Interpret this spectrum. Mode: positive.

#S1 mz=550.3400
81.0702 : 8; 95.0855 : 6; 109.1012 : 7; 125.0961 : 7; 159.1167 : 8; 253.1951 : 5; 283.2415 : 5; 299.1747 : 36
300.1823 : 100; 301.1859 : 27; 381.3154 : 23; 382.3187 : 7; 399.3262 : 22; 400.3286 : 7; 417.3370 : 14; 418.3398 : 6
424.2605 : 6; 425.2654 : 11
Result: Low-mass fragments fit 159.1167 C12H15+, 109.1012 C8H13+, 95.0855 C7H11+, 81.0702 C6H9+. No formula scored well. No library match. RT 3.7 min.

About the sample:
Sample origin: Rattus norvegicus
Acquired on: Q Exactive
Material: feces
Study: ONR RatStudy
Tags: Sleep Deprivation
